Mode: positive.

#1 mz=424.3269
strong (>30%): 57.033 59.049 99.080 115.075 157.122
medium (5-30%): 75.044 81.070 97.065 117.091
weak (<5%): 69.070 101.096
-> Tentatively C=CCOCC(C)OCC(C)OCC(C)OCC(C)OCC(C)OCC(C)O (C21H42O7, [M+NH4]+). Likely class: Organooxygen compounds. RT = 15.2 min.
Assigned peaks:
57.033 = C3H5O+
59.049 = C3H7O+
69.070 = C5H9+
75.044 = C3H7O2+
81.070 = C6H9+
97.065 = C6H9O+
99.080 = C6H11O+
101.096 = C6H13O+
115.075 = C6H11O2+
117.091 = C6H13O2+
157.122 = C9H17O2+
Candidates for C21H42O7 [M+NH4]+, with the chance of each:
C=CCOCC(C)OCC(C)OCC(C)OCC(C)OCC(C)OCC(C)O, p=0.62
C=CCOC(C)COC(C)COC(C)COC(C)COC(C)COC(C)CO (in silico), p=0.03
something else, p=0.35

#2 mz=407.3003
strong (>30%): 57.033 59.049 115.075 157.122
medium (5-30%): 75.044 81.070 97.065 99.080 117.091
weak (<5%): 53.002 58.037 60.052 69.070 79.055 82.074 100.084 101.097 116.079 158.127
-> Tentatively C=CCOCC(C)OCC(C)OCC(C)OCC(C)OCC(C)OCC(C)O (C21H42O7, [M+H]+). Likely class: Organooxygen compounds. RT = 15.2 min.
Assigned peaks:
57.033 = C3H5O+
59.049 = C3H7O+
69.070 = C5H9+
75.044 = C3H7O2+
81.070 = C6H9+
97.065 = C6H9O+
99.080 = C6H11O+
115.075 = C6H11O2+
117.091 = C6H13O2+
157.122 = C9H17O2+
Candidates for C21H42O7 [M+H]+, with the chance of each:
C=CCOCC(C)OCC(C)OCC(C)OCC(C)OCC(C)OCC(C)O, p=0.55
something else, p=0.45

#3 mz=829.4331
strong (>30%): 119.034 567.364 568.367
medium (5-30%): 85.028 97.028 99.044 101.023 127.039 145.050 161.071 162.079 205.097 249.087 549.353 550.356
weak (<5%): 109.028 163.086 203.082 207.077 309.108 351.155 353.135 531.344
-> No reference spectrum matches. No confident formula. Low-mass fragments fit 145.050 C6H9O4+, 127.039 C6H7O3+, 119.034 C4H7O4+, 101.023 C4H5O3+, 99.044 C5H7O2+, 97.028 C5H5O2+, 85.028 C4H5O2+. RT = 14.8 min

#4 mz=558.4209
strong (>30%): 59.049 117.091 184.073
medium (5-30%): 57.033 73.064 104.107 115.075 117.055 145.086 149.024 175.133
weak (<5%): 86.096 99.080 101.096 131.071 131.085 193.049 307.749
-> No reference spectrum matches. No confident formula. Low-mass fragments fit 145.086 C7H13O3+, 117.091 C6H13O2+, 117.055 C5H9O3+, 115.075 C6H11O2+, 104.107 C5H14NO+, 73.064 C4H9O+, 59.049 C3H7O+, 57.033 C3H5O+. RT = 14.4 min

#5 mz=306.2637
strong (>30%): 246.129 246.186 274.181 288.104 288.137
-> Ion formula probably C16H36NO4+. A better scan would help confirm this. RT = 14.9 min

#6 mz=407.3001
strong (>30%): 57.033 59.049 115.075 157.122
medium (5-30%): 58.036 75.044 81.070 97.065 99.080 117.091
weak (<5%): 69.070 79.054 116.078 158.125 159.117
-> Tentatively C=CCOCC(C)OCC(C)OCC(C)OCC(C)OCC(C)OCC(C)O (C21H42O7, [M+H]+). Likely class: Organooxygen compounds. RT = 15.2 min.
Assigned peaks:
57.033 = C3H5O+
59.049 = C3H7O+
69.070 = C5H9+
75.044 = C3H7O2+
81.070 = C6H9+
97.065 = C6H9O+
99.080 = C6H11O+
115.075 = C6H11O2+
117.091 = C6H13O2+
157.122 = C9H17O2+
Candidates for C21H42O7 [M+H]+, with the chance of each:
C=CCOCC(C)OCC(C)OCC(C)OCC(C)OCC(C)OCC(C)O, p=0.55
something else, p=0.45

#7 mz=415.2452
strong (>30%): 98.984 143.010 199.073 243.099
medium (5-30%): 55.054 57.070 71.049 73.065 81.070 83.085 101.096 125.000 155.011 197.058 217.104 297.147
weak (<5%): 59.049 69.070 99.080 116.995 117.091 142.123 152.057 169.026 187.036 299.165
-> Ion C18H40O8P+, likely [M+H]+ of C18H39O8P; structure open. Likely class: Organic phosphoric acids and derivatives. RT = 14.9 min.
Assigned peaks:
55.054 = C4H7+
57.070 = C4H9+
71.049 = C4H7O+
73.065 = C4H9O+
81.070 = C6H9+
83.085 = C6H11+
98.984 = H4O4P+
101.096 = C6H13O+
125.000 = C2H6O4P+
143.010 = C2H8O5P+
155.011 = C3H8O5P+
169.026 = C4H10O5P+
187.036 = C4H12O6P+
197.058 = C6H14O5P+
199.073 = C6H16O5P+
243.099 = C8H20O6P+
297.147 = C12H26O6P+
Candidates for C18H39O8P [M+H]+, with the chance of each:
bis(2-butoxyethyl) 2-(3-hydroxybutoxy)ethyl phosphate, CCCCOCCOP(=O)(OCCOCCCC)OCCOCCC(C)O, p=0.30
bis(2-butoxyethyl) 2-(2-hydroxybutoxy)ethyl phosphate, CCCCOCCOP(=O)(OCCOCCCC)OCCOCC(O)CC (in silico), p=0.06
bis(2-butoxyethyl) 2-(4-hydroxybutoxy)ethyl phosphate, CCCCOCCOP(=O)(OCCOCCCC)OCCOCCCCO, p=0.05
bis(2-butoxyethyl) 2-(1-hydroxybutoxy)ethyl phosphate, CCCCOCCOP(=O)(OCCOCCCC)OCCOC(O)CCC, p=0.05
something else, p=0.54

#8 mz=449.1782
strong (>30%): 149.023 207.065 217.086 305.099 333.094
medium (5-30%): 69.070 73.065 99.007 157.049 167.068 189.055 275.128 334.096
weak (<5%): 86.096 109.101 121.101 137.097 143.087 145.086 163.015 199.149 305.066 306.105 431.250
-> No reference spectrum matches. No confident formula. Low-mass fragments fit 157.049 C7H9O4+, 99.007 C4H3O3+, 73.065 C4H9O+, 69.070 C5H9+. RT = 15.0 min

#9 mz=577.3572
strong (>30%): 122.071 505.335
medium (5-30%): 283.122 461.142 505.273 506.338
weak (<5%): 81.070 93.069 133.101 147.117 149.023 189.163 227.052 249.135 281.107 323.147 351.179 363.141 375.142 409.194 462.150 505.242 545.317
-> Ion C27H54NaO11+, likely [M+Na]+ of C27H54O11; structure open. Another ion of the same compound would help confirm this. RT = 14.5 min.
Assigned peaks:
147.117 = C11H15+

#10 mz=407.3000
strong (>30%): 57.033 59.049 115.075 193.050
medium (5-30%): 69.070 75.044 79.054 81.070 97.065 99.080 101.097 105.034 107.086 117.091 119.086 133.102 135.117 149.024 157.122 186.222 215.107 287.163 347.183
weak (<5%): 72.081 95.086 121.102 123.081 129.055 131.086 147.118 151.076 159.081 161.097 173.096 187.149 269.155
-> Tentatively C=CCOCC(C)OCC(C)OCC(C)OCC(C)OCC(C)OCC(C)O or a related isomer (C21H42O7, [M+H]+). Likely class: Organooxygen compounds. RT = 15.1 min.
Assigned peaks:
57.033 = C3H5O+
59.049 = C3H7O+
69.070 = C5H9+
75.044 = C3H7O2+
79.054 = C6H7+
81.070 = C6H9+
97.065 = C6H9O+
99.080 = C6H11O+
101.097 = C6H13O+
105.034 = C7H5O+
107.086 = C8H11+
115.075 = C6H11O2+
117.091 = C6H13O2+
119.086 = C9H11+
121.102 = C9H13+
123.081 = C8H11O+
129.055 = C6H9O3+
131.086 = C10H11+
133.102 = C10H13+
135.117 = C10H15+
147.118 = C11H15+
151.076 = C9H11O2+
157.122 = C9H17O2+
173.096 = C12H13O+
187.149 = C14H19+
Candidates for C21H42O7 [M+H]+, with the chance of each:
C=CCOCC(C)OCC(C)OCC(C)OCC(C)OCC(C)OCC(C)O, p=0.29
something else, p=0.71

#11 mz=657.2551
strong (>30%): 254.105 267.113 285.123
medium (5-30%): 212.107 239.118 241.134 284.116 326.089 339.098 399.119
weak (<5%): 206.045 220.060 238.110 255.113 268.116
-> Ion formula probably C35H37N4O9+. Likely class: Tetrapyrroles and derivatives. RT = 14.7 min.
Assigned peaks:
212.107 = C14H14NO+
220.060 = C11H10NO4+
239.118 = C15H15N2O+
241.134 = C15H17N2O+
254.105 = C15H14N2O2+•
267.113 = C16H15N2O2+
284.116 = C16H16N2O3+•
285.123 = C16H17N2O3+
339.098 = C18H15N2O5+
399.119 = C20H19N2O7+

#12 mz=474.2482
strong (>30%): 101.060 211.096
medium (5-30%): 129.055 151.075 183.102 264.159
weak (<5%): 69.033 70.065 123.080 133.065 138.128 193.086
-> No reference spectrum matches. Ranked ion formulas (unconfirmed): C26H36NO7+ (96% of fragment height). Under C26H36NO7+: fragments: 264.159 C15H22NO3+, 211.096 C11H15O4+, 183.102 C10H15O3+, 151.075 C9H11O2+, 129.055 C6H9O3+, 101.060 C5H9O2+. RT = 15.0 min

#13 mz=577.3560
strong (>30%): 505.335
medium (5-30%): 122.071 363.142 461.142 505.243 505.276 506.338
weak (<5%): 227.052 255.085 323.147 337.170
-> Ion C27H54NaO11+, likely [M+Na]+ of C27H54O11; structure open. A better scan would help confirm this. RT = 14.3 min.
Candidates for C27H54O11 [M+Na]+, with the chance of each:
CC(O)COC(C)COC(C)COC(C)COC(C)COC(C)COC(C)COC(C)COCCC(=O)O, p=0.23
CCCCCCCCOCCOCCOCCOCCOCCOCCOCCOCCOCCC(=O)O, p=0.22
something else, p=0.55

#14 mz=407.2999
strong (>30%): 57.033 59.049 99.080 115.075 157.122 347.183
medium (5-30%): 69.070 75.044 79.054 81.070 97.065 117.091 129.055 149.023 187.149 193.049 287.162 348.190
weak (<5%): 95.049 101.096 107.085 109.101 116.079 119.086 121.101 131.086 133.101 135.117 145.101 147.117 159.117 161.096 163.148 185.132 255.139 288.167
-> Tentatively C=CCOCC(C)OCC(C)OCC(C)OCC(C)OCC(C)OCC(C)O (C21H42O7, [M+H]+). Likely class: Organooxygen compounds. RT = 15.1 min.
Assigned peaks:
57.033 = C3H5O+
59.049 = C3H7O+
69.070 = C5H9+
75.044 = C3H7O2+
79.054 = C6H7+
81.070 = C6H9+
97.065 = C6H9O+
99.080 = C6H11O+
115.075 = C6H11O2+
117.091 = C6H13O2+
129.055 = C6H9O3+
133.101 = C10H13+
157.122 = C9H17O2+
187.149 = C14H19+
Candidates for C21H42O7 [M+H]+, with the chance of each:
C=CCOCC(C)OCC(C)OCC(C)OCC(C)OCC(C)OCC(C)O, p=0.53
something else, p=0.47

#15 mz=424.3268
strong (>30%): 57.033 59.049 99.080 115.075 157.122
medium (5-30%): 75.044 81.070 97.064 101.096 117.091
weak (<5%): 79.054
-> Tentatively C=CCOCC(C)OCC(C)OCC(C)OCC(C)OCC(C)OCC(C)O (C21H42O7, [M+NH4]+). Likely class: Organooxygen compounds. RT = 15.2 min.
Assigned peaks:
57.033 = C3H5O+
59.049 = C3H7O+
75.044 = C3H7O2+
79.054 = C6H7+
81.070 = C6H9+
97.064 = C6H9O+
99.080 = C6H11O+
101.096 = C6H13O+
115.075 = C6H11O2+
117.091 = C6H13O2+
157.122 = C9H17O2+
Candidates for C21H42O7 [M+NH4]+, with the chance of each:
C=CCOCC(C)OCC(C)OCC(C)OCC(C)OCC(C)OCC(C)O, p=0.62
C=CCOC(C)COC(C)COC(C)COC(C)COC(C)COC(C)CO (in silico), p=0.03
something else, p=0.35

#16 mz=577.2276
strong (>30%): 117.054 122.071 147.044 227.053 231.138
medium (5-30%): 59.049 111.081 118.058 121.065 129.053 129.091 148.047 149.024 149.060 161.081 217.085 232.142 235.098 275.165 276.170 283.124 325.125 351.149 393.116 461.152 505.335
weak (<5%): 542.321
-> Ion formula probably C27H38NaO12+. A better scan would help confirm this. RT = 14.7 min.
Assigned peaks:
59.049 = C3H7O+
111.081 = C7H11O+
117.054 = C5H9O3+
121.065 = C8H9O+
129.053 = C4H10NaO3+
129.091 = C7H13O2+
147.044 = C9H7O2+
149.024 = C8H5O3+
149.060 = C9H9O2+
161.081 = C7H13O4+
217.085 = C13H13O3+
227.053 = C8H12NaO6+
231.138 = C15H19O2+
275.165 = C17H23O3+
325.125 = C14H22NaO7+

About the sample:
Source given for the study: environmental samples
Instrument: Q Exactive
Preparation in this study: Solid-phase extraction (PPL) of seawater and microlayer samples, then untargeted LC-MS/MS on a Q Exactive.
Extract: solid-phase extraction (PPL)
Material: total organic matter
Setting: seaspray mesocosm
Study: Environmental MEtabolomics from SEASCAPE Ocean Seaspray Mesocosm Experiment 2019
